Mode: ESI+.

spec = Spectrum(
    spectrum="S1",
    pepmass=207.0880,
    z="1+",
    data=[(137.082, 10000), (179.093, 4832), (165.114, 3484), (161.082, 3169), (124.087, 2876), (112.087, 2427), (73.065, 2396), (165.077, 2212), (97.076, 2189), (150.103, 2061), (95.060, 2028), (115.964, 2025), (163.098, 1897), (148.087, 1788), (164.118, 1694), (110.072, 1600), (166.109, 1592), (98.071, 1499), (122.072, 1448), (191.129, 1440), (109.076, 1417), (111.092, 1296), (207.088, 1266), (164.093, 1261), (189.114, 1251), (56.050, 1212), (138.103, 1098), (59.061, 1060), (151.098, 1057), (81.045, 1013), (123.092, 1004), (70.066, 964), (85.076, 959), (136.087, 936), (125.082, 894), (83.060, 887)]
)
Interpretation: Ion formula probably C9H11N4O2+. Confidence 0.59. tR 7.9 min.
Assigned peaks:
56.050 C3H6N+ (loss of C6H5N3O2)
59.061 C2H7N2+ (loss of C7H4N2O2)
70.066 C4H8N+ (loss of C5H3N3O2)
81.045 C4H5N2+ (loss of C5H6N2O2)
83.060 C4H7N2+ (loss of C5H4N2O2)
95.060 C5H7N2+ (loss of C4H4N2O2)
97.076 C5H9N2+ (loss of C4H2N2O2)
98.071 C4H8N3+ (loss of C5H3NO2)
109.076 C6H9N2+ (loss of C3H2N2O2)
110.072 C5H8N3+ (loss of C4H3NO2)
111.092 C6H11N2+ (loss of C3N2O2)
122.072 C6H8N3+ (loss of C3H3NO2)
123.092 C7H11N2+ (loss of C2N2O2)
124.087 C6H10N3+ (loss of C3HNO2)
125.082 C5H9N4+ (loss of C4H2O2)
136.087 C7H10N3+ (loss of C2HNO2)
137.082 C6H9N4+ (loss of C3H2O2)
148.087 C8H10N3+ (loss of CHNO2)
151.098 C7H11N4+ (loss of C2O2)
161.082 C8H9N4+ (loss of CH2O2)
163.098 C8H11N4+ (loss of CO2)
165.077 C7H9N4O+ (loss of C2H2O)
179.093 C8H11N4O+ (loss of CO)
207.088 precursor

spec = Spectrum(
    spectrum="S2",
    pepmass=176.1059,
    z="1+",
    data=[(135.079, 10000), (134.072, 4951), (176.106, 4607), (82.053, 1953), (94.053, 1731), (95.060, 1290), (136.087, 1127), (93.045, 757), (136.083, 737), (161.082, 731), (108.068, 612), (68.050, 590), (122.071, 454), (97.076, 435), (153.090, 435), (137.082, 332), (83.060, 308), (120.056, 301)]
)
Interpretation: Low-mass fragments fit 161.082 C8H9N4+, 136.087 C7H10N3+, 134.072 C7H8N3+, 68.050 C4H6N+. tR 7.9 min.

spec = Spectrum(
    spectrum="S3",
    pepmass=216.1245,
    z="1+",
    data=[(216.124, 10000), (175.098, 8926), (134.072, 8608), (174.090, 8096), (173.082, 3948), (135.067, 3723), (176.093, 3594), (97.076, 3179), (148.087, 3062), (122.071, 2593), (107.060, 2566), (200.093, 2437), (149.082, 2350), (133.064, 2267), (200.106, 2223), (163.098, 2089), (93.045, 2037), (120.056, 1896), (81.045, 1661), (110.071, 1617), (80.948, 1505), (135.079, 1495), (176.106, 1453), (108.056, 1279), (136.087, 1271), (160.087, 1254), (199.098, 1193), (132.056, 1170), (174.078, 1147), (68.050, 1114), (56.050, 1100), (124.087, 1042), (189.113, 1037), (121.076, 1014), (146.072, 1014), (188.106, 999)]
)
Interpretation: The ion is C11H14N5+. A better scan would help confirm this. Confidence 0.93. tR 8.0 min.
Assigned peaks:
56.050 C3H6N+ (loss of C8H8N4)
68.050 C4H6N+ (loss of C7H8N4)
81.045 C4H5N2+ (loss of C7H9N3)
93.045 C5H5N2+ (loss of C6H9N3)
97.076 C5H9N2+ (loss of C6H5N3)
107.060 C6H7N2+ (loss of C5H7N3)
108.056 C5H6N3+ (loss of C6H8N2)
110.071 C5H8N3+ (loss of C6H6N2)
120.056 C6H6N3+ (loss of C5H8N2)
121.076 C7H9N2+ (loss of C4H5N3)
122.071 C6H8N3+ (loss of C5H6N2)
124.087 C6H10N3+ (loss of C5H4N2)
132.056 C7H6N3+ (loss of C4H8N2)
133.064 C7H7N3+•
134.072 C7H8N3+ (loss of C4H6N2)
135.067 C6H7N4+ (loss of C5H7N)
135.079 C7H9N3+•
136.087 C7H10N3+ (loss of C4H4N2)
146.072 C8H8N3+ (loss of C3H6N2)
148.087 C8H10N3+ (loss of C3H4N2)
149.082 C7H9N4+ (loss of C4H5N)
160.087 C9H10N3+ (loss of C2H4N2)
163.098 C8H11N4+ (loss of C3H3N)
173.082 C9H9N4+ (loss of C2H5N)
174.078 C8H8N5+ (loss of C3H6)
174.090 C9H10N4+•
175.098 C9H11N4+ (loss of C2H3N)
176.093 C8H10N5+ (loss of C3H4)
176.106 C9H12N4+•
188.106 C10H12N4+•
189.113 C10H13N4+ (loss of HCN)
199.098 C11H11N4+ (loss of NH3)
200.093 C10H10N5+ (loss of CH4)
200.106 C11H12N4+•
216.124 precursor

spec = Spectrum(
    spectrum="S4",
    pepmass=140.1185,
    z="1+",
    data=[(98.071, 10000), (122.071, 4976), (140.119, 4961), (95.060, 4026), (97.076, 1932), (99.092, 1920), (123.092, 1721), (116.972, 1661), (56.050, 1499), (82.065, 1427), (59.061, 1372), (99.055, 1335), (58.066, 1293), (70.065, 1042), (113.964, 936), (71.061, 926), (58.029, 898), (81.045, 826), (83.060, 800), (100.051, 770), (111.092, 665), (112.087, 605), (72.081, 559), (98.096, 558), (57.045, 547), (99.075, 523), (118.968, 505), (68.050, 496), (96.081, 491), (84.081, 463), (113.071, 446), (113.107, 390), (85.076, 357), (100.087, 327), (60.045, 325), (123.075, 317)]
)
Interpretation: Likely formula C7H13N3 ([M+H]+, ion C7H14N3+). Confidence 0.87. tR 8.2 min.
Assigned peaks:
56.050 C3H6N+ (loss of C4H8N2)
57.045 C2H5N2+ (loss of C5H9N)
58.066 C3H8N+ (loss of C4H6N2)
59.061 C2H7N2+ (loss of C5H7N)
68.050 C4H6N+ (loss of C3H8N2)
70.065 C4H8N+ (loss of C3H6N2)
71.061 C3H7N2+ (loss of C4H7N)
72.081 C4H10N+ (loss of C3H4N2)
81.045 C4H5N2+ (loss of C3H9N)
82.065 C5H8N+ (loss of C2H6N2)
83.060 C4H7N2+ (loss of C3H7N)
84.081 C5H10N+ (loss of C2H4N2)
95.060 C5H7N2+ (loss of C2H7N)
96.081 C6H10N+ (loss of CH4N2)
97.076 C5H9N2+ (loss of C2H5N)
98.071 C4H8N3+ (loss of C3H6)
98.096 C6H12N+ (loss of CH2N2)
99.092 C5H11N2+ (loss of C2H3N)
111.092 C6H11N2+ (loss of CH3N)
112.087 C5H10N3+ (loss of C2H4)
123.092 C7H11N2+ (loss of NH3)
140.119 precursor

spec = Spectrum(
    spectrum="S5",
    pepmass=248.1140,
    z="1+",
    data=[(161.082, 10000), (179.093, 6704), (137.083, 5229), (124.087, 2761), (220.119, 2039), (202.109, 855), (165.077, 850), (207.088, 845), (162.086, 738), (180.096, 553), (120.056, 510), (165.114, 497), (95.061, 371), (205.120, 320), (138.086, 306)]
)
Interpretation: Ion formula probably C11H14N5O2+. Confidence 0.61. tR 8.0 min.
Assigned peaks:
120.056 C6H6N3+ (loss of C5H8N2O2)
124.087 C6H10N3+ (loss of C5H4N2O2)
137.083 C6H9N4+ (loss of C5H5NO2)
161.082 C8H9N4+ (loss of C3H5NO2)
165.077 C7H9N4O+ (loss of C4H5NO)
165.114 C8H13N4+ (loss of C3HNO2)
179.093 C8H11N4O+ (loss of C3H3NO)
202.109 C10H12N5+ (loss of CH2O2)
207.088 C9H11N4O2+ (loss of C2H3N)
220.119 C10H14N5O+ (loss of CO)

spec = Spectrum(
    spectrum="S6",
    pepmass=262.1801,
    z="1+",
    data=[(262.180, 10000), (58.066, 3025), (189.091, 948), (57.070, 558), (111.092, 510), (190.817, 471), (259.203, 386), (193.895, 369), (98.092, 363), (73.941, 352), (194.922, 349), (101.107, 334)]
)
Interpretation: The ion is C16H24NO2+. A better scan would help confirm this. Confidence 0.98. tR 8.2 min.
Assigned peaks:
57.070 C4H9+
58.066 C3H8N+
189.091 C12H13O2+ (loss of C4H11N)
262.180 precursor

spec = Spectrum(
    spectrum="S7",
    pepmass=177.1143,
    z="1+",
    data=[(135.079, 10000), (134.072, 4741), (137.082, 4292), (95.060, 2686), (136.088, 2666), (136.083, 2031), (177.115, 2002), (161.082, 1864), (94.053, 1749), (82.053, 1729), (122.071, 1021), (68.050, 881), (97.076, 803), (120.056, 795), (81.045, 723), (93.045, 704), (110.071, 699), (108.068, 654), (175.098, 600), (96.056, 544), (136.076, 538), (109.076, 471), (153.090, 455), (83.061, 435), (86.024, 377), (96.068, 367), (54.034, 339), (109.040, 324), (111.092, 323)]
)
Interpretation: Ion formula probably C9H13N4+. A better scan would help confirm this. Confidence 0.69. tR 7.8 min.
Assigned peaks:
68.050 C4H6N+ (loss of C5H7N3)
81.045 C4H5N2+ (loss of C5H8N2)
83.061 C4H7N2+ (loss of C5H6N2)
93.045 C5H5N2+ (loss of C4H8N2)
94.053 C5H6N2+•
95.060 C5H7N2+ (loss of C4H6N2)
97.076 C5H9N2+ (loss of C4H4N2)
109.076 C6H9N2+ (loss of C3H4N2)
110.071 C5H8N3+ (loss of C4H5N)
120.056 C6H6N3+ (loss of C3H7N)
122.071 C6H8N3+ (loss of C3H5N)
134.072 C7H8N3+ (loss of C2H5N)
135.079 C7H9N3+•
136.088 C7H10N3+ (loss of C2H3N)
137.082 C6H9N4+ (loss of C3H4)
161.082 C8H9N4+ (loss of CH4)
177.115 precursor

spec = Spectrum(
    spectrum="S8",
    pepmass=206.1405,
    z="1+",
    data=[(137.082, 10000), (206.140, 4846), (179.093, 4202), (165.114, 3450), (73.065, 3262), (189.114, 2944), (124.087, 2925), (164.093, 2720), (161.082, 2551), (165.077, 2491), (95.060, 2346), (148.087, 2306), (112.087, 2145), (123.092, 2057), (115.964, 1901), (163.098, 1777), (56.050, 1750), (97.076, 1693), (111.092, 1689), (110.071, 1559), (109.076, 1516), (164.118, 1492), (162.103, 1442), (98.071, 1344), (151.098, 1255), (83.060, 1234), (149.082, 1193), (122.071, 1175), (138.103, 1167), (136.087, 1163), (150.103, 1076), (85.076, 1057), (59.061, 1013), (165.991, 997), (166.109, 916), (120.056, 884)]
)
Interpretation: Ion formula probably C10H16N5+. Confidence 0.68. tR 8.1 min.
Assigned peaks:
56.050 C3H6N+ (loss of C7H10N4)
59.061 C2H7N2+ (loss of C8H9N3)
83.060 C4H7N2+ (loss of C6H9N3)
85.076 C4H9N2+ (loss of C6H7N3)
95.060 C5H7N2+ (loss of C5H9N3)
97.076 C5H9N2+ (loss of C5H7N3)
98.071 C4H8N3+ (loss of C6H8N2)
109.076 C6H9N2+ (loss of C4H7N3)
110.071 C5H8N3+ (loss of C5H8N2)
111.092 C6H11N2+ (loss of C4H5N3)
112.087 C5H10N3+ (loss of C5H6N2)
120.056 C6H6N3+ (loss of C4H10N2)
122.071 C6H8N3+ (loss of C4H8N2)
123.092 C7H11N2+ (loss of C3H5N3)
124.087 C6H10N3+ (loss of C4H6N2)
136.087 C7H10N3+ (loss of C3H6N2)
137.082 C6H9N4+ (loss of C4H7N)
138.103 C7H12N3+ (loss of C3H4N2)
148.087 C8H10N3+ (loss of C2H6N2)
149.082 C7H9N4+ (loss of C3H7N)
150.103 C8H12N3+ (loss of C2H4N2)
151.098 C7H11N4+ (loss of C3H5N)
161.082 C8H9N4+ (loss of C2H7N)
162.103 C9H12N3+ (loss of CH4N2)
163.098 C8H11N4+ (loss of C2H5N)
164.093 C7H10N5+ (loss of C3H6)
164.118 C9H14N3+ (loss of CH2N2)
165.114 C8H13N4+ (loss of C2H3N)
166.109 C7H12N5+ (loss of C3H4)
189.114 C10H13N4+ (loss of NH3)
206.140 precursor

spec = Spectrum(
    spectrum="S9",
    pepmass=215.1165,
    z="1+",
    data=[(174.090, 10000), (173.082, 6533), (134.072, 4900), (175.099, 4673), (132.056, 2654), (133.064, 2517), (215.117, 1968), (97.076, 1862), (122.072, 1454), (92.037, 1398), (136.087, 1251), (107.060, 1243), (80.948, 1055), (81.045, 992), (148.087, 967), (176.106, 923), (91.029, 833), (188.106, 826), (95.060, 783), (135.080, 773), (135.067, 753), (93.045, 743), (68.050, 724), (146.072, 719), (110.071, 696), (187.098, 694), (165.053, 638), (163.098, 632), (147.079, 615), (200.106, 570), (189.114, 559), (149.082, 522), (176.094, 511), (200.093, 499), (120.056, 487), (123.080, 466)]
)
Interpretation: Low-mass fragments fit 173.082 C9H9N4+, 149.082 C7H9N4+, 148.087 C8H10N3+, 107.060 C6H7N2+, 97.076 C5H9N2+, 95.060 C5H7N2+, 93.045 C5H5N2+, 91.029 C5H3N2+, 81.045 C4H5N2+, 68.050 C4H6N+. tR 8.1 min.

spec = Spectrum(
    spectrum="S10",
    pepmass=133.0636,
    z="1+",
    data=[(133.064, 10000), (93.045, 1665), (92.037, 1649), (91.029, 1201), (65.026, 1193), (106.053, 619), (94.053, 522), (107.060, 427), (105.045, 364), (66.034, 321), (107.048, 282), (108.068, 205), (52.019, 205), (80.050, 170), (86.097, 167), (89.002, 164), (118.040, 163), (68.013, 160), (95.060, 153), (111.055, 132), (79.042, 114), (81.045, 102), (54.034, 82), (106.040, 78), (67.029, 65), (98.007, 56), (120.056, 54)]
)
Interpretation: Losses from the precursor: HCN to 106.053. Low-mass fragments fit 118.040 C6H4N3+, 105.045 C6H5N2+, 93.045 C5H5N2+, 91.029 C5H3N2+, 86.097 C5H12N+, 66.034 C4H4N+. tR 7.9 min.

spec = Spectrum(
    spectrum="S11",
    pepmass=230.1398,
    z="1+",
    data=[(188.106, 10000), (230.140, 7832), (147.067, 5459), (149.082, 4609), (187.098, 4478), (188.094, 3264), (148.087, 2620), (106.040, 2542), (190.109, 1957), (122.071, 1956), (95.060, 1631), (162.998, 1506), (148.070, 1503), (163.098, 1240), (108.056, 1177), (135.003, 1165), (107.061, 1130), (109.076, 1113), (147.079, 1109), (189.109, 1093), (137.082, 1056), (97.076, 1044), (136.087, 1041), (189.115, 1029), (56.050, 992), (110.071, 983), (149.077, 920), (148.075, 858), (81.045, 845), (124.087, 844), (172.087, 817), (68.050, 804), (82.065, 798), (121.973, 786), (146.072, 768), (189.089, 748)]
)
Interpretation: Likely formula C12H15N5 ([M+H]+, ion C12H16N5+). A better scan would help confirm this. Confidence 0.78. tR 8.1 min.
Assigned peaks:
56.050 C3H6N+ (loss of C9H10N4)
68.050 C4H6N+ (loss of C8H10N4)
81.045 C4H5N2+ (loss of C8H11N3)
82.065 C5H8N+ (loss of C7H8N4)
95.060 C5H7N2+ (loss of C7H9N3)
97.076 C5H9N2+ (loss of C7H7N3)
106.040 C5H4N3+ (loss of C7H12N2)
107.061 C6H7N2+ (loss of C6H9N3)
108.056 C5H6N3+ (loss of C7H10N2)
109.076 C6H9N2+ (loss of C6H7N3)
110.071 C5H8N3+ (loss of C7H8N2)
122.071 C6H8N3+ (loss of C6H8N2)
124.087 C6H10N3+ (loss of C6H6N2)
136.087 C7H10N3+ (loss of C5H6N2)
137.082 C6H9N4+ (loss of C6H7N)
146.072 C8H8N3+ (loss of C4H8N2)
147.067 C7H7N4+ (loss of C5H9N)
147.079 C8H9N3+•
148.087 C8H10N3+ (loss of C4H6N2)
149.082 C7H9N4+ (loss of C5H7N)
163.098 C8H11N4+ (loss of C4H5N)
172.087 C10H10N3+ (loss of C2H6N2)
187.098 C10H11N4+ (loss of C2H5N)
188.094 C9H10N5+ (loss of C3H6)
188.106 C10H12N4+•
190.109 C9H12N5+ (loss of C3H4)
230.140 precursor
Structure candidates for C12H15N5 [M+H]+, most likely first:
Cc1cc(Nc2nc(C)cc(C)n2)nc(C)n1 (in silico): 0.05
Cc1cc(C)nc(Nc2nc(C)cc(C)n2)n1: 0.04
Cc1cc(Nc2cc(C)nc(C)n2)nc(C)n1: 0.03
something else: 0.88

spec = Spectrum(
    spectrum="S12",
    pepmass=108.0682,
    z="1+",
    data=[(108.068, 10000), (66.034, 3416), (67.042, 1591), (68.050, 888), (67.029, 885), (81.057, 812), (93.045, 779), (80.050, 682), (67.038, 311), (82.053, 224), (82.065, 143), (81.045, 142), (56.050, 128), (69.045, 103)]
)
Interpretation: Losses from the precursor: HCN to 81.057. Low-mass fragments fit 93.045 C5H5N2+, 80.050 C5H6N+, 68.050 C4H6N+, 67.029 C3H3N2+, 66.034 C4H4N+. tR 8.0 min.

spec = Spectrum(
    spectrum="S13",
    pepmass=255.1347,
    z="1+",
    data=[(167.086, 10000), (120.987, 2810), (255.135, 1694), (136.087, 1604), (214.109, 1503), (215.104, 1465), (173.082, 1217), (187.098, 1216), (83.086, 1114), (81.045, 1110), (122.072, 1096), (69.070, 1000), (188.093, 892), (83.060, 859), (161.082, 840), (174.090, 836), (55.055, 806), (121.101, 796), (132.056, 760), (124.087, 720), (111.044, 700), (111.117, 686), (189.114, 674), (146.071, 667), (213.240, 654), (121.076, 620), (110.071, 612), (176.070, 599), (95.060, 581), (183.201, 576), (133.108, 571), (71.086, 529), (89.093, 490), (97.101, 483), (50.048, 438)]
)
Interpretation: Ion formula probably C13H15N6+. Another ion of the same compound would help confirm this. tR 8.1 min.

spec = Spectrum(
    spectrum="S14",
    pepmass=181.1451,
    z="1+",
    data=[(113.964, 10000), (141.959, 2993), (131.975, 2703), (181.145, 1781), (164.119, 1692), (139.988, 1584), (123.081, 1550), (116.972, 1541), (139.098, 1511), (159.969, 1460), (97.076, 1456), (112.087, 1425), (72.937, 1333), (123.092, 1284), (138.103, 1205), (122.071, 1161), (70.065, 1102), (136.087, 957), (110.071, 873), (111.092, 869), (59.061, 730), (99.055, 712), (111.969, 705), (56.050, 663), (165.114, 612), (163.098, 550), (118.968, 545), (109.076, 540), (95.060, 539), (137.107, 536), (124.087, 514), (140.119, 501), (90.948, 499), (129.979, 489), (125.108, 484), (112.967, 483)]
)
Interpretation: Ion formula probably C9H17N4+. Another ion of the same compound would help confirm this. Much of the strong signal is not assigned to this ion. tR 8.1 min.

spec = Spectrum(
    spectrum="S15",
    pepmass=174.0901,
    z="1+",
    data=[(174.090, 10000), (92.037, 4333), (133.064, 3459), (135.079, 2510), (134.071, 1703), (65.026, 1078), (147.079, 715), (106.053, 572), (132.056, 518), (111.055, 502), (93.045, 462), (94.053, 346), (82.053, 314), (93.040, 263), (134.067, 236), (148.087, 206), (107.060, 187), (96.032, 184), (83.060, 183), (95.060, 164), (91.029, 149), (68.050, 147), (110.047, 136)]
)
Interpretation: Losses from the precursor: HCN to 147.079. Low-mass fragments fit 134.071 C7H8N3+, 132.056 C7H6N3+. tR 8.0 min.

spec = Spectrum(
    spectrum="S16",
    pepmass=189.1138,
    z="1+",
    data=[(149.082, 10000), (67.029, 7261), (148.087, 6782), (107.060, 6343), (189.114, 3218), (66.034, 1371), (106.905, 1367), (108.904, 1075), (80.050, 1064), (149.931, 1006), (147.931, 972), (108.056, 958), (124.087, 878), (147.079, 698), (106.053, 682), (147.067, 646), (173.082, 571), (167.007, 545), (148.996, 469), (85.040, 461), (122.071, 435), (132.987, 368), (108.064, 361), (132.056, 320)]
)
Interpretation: Ion formula probably C10H13N4+. Confidence 0.69. tR 8.2 min.
Assigned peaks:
66.034 C4H4N+ (loss of C6H9N3)
67.029 C3H3N2+ (loss of C7H10N2)
80.050 C5H6N+ (loss of C5H7N3)
107.060 C6H7N2+ (loss of C4H6N2)
108.056 C5H6N3+ (loss of C5H7N)
122.071 C6H8N3+ (loss of C4H5N)
124.087 C6H10N3+ (loss of C4H3N)
147.067 C7H7N4+ (loss of C3H6)
148.087 C8H10N3+ (loss of C2H3N)
149.082 C7H9N4+ (loss of C3H4)
173.082 C9H9N4+ (loss of CH4)
189.114 precursor
